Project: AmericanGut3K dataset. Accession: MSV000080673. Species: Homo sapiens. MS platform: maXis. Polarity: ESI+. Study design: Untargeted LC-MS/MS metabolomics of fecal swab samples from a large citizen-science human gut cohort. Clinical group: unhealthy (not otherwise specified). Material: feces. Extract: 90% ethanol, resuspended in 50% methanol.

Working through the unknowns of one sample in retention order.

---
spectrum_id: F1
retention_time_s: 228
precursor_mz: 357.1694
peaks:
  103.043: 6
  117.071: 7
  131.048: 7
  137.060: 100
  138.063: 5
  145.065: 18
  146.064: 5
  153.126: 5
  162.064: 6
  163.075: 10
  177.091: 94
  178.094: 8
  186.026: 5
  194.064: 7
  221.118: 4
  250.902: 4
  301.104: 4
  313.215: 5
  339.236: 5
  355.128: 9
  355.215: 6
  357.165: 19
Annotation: Tentatively Hexahydrocurcumin, COc1cc(CCC(=O)CC(O)CCc2ccc(O)c(OC)c2)ccc1O (C21H26O6, [M+H-H2O]+). Class: Diarylheptanoids.
Ranked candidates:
Hexahydrocurcumin, COc1cc(CCC(=O)CC(O)CCc2ccc(O)c(OC)c2)ccc1O as [M+H-H2O]+, p=0.69
Gingerenone A, COc1cc(CCC=CC(=O)CCc2ccc(O)c(OC)c2)ccc1O as [M+H]+, p=0.04
other, p=0.27
Annotated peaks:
m/z 131.048 C9H7O+
m/z 137.060 C8H9O2+
m/z 145.065 C10H9O+
m/z 153.126 C10H17O+
m/z 163.075 C10H11O2+
m/z 177.091 C11H13O2+
m/z 221.118 C13H17O3+
m/z 357.165 C21H25O5+ precursor

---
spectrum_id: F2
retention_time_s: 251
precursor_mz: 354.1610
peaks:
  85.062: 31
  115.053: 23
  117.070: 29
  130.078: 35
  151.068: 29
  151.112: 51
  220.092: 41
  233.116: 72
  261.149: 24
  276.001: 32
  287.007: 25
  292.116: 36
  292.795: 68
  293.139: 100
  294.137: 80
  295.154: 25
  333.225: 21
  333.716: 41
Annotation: Tentative composition C16H26NaO7+. What was isolated is the M+1 isotope of that ion.

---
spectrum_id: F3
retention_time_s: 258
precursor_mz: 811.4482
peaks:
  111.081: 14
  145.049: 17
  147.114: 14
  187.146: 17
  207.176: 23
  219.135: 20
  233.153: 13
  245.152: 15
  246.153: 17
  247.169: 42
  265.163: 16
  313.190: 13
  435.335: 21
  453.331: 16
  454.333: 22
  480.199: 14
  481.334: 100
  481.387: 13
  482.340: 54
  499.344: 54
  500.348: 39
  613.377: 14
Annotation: Tentatively Esculentoside C, COC(=O)C1(C)CCC2(C(=O)O)CCC3(C)C(=CCC4C5(C)CCC(OC6OCC(OC7OC(CO)C(O)C(O)C7O)C(O)C6O)C(C)(CO)C5CCC43C)C2C1 or a related isomer (C42H66O15, [M+H]+). Class: Prenol lipids.
Ranked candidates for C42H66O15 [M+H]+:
Esculentoside C, COC(=O)C1(C)CCC2(C(=O)O)CCC3(C)C(=CCC4C5(C)CCC(OC6OCC(OC7OC(CO)C(O)C(O)C7O)C(O)C6O)C(C)(CO)C5CCC43C)C2C1, p=0.33
COC(=O)C1(C)CCC2(C(=O)OC3OC(CO)C(O)C(O)C3O)CCC3(C)C(=CCC4C5(C)CCC(OC6OCC(O)C(O)C6O)C(C)(CO)C5CCC43C)C2C1, p=0.20
COC(=O)C1(C)CCC2(C(=O)O)CCC3(C)C(=CCC4C5(C)CCC(OC6OCC(O)C(O)C6OC6OC(CO)C(O)C(O)C6O)C(C)(CO)C5CCC43C)C2C1, p=0.10
other, p=0.37
Annotated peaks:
m/z 145.049 C6H9O4+
m/z 233.153 C15H21O2+
m/z 245.152 C16H21O2+
m/z 247.169 C16H23O2+
m/z 265.163 C12H25O6+
m/z 480.199 C24H32O10+•
m/z 481.334 C24H49O9+
m/z 481.387 C29H53O5+
m/z 482.340 C31H46O4+•
m/z 500.348 C31H48O5+•
m/z 613.377 C29H57O13+

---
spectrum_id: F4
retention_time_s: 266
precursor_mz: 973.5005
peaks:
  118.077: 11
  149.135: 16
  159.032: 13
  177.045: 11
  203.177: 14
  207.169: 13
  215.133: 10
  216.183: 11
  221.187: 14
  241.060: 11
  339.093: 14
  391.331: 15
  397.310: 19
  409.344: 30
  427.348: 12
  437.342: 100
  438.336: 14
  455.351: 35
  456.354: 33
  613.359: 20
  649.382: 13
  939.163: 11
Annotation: C48H77O20+; most likely C48H76O20 as [M+H]+. No structure assigned. Class: Prenol lipids.
Ranked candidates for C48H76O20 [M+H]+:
CC1(C)CCC2(C(=O)OC3OC(CO)C(O)C(O)C3O)CCC3(C)C(=CCC4C5(C)CCC(OC6OC(C(=O)O)C(O)C(O)C6OC6OC(CO)C(O)C(O)C6O)C(C)(CO)C5CCC43C)C2C1, p=0.15
CC1(C)CCC2(C(=O)OC3OC(CO)C(O)C(O)C3O)CCC3(C)C(=CCC4C5(C)CCC(OC6OC(C(=O)O)C(O)C(OC7OC(CO)C(O)C(O)C7O)C6O)C(C)(CO)C5CCC43C)C2C1, p=0.15
other, p=0.70
Annotated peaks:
m/z 118.077 C9H10+•
m/z 339.093 C12H19O11+
m/z 397.310 C27H41O2+
m/z 409.344 C29H45O+
m/z 437.342 C30H45O2+
m/z 455.351 C30H47O3+
m/z 613.359 C32H53O11+
m/z 649.382 C32H57O13+

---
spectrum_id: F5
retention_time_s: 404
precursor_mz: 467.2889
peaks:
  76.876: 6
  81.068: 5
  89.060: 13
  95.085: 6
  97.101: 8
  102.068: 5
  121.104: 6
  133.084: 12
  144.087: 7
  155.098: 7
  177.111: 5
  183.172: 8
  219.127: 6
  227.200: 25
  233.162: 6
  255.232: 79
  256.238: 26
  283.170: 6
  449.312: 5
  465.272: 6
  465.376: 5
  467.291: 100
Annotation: Tentatively Menaquinone-4, CC(C)=CCCC(C)=CCCC(C)=CCCC(C)=CCC1=C(C)C(=O)c2ccccc2C1=O or a related isomer (C31H40O2, [M+Na]+). This scan alone may not settle the call.
Ranked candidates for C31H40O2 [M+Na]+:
Menaquinone-4, CC(C)=CCCC(C)=CCCC(C)=CCCC(C)=CCC1=C(C)C(=O)c2ccccc2C1=O, p=0.31
other, p=0.69
Annotated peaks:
m/z 95.085 C7H11+
m/z 97.101 C7H13+
m/z 227.200 C14H27O2+
m/z 255.232 C16H31O2+
m/z 283.170 C19H23O2+
m/z 467.291 C31H40NaO2+ precursor

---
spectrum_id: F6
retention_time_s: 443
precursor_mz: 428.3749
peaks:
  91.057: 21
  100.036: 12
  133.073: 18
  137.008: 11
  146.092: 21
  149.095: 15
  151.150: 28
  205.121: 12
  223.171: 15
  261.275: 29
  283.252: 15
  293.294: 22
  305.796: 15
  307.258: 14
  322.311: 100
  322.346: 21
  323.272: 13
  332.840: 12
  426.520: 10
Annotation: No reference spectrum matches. Ranked ion formulas (unconfirmed): C25H50NO4+ (31% of fragment height). Small ions: 146.092 C5H12N3O2+.

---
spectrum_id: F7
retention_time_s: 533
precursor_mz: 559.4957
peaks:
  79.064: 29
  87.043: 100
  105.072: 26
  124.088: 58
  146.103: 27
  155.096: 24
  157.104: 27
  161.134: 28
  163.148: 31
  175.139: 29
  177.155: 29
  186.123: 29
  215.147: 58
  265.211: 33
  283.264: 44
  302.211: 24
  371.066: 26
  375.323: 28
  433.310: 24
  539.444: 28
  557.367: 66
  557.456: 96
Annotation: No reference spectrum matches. No formula scored well. Small ions: 163.148 C12H19+, 87.043 C4H7O2+.
